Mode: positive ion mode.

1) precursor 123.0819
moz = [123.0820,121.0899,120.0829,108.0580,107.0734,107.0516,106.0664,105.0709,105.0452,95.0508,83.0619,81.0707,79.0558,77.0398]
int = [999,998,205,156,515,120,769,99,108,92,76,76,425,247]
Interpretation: Best ion formula, uncertain: C8H11O+. RT 13.2 min.

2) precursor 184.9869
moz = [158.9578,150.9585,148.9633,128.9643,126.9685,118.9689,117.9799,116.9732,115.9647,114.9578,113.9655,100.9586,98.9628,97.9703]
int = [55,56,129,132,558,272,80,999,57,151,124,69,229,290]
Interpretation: Reads as inorganic or metal-containing ion. Confidence 0.80. RT 13.2 min.

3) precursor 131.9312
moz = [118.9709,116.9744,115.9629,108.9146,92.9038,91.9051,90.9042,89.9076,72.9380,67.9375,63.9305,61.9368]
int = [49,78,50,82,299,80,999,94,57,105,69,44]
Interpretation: Reads as inorganic or metal-containing ion. Confidence 0.80. RT 13.2 min.

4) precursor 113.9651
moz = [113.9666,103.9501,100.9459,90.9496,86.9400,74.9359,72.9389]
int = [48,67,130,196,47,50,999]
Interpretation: Reads as inorganic or metal-containing ion. Confidence 0.80. RT 13.3 min.

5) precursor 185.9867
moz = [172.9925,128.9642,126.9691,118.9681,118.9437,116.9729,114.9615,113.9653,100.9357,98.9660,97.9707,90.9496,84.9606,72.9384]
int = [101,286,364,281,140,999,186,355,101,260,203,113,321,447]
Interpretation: Probably not a sample metabolite as such: iron adduct ion, FeC5H8NO3+. Confidence 0.93. RT 13.3 min.

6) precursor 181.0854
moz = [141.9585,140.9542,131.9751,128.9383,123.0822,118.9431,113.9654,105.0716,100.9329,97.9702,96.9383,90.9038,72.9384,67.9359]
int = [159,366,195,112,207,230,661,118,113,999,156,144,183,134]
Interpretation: Reads as inorganic or metal-containing ion. Confidence 0.80. RT 13.4 min.

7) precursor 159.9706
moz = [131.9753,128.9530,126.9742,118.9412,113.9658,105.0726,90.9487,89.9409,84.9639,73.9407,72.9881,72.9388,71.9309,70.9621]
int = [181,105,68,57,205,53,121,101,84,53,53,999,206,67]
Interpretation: Reads as inorganic or metal-containing ion. Confidence 0.80. RT 13.4 min.

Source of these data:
Species: Zea mays
MS platform: maXis
Preparation in this study: Foodomics extraction protocol for silage samples; LC-MS on a maXis QTOF instrument.
Material: corn silage
Project: Corn silage samples 2017-2018
MassIVE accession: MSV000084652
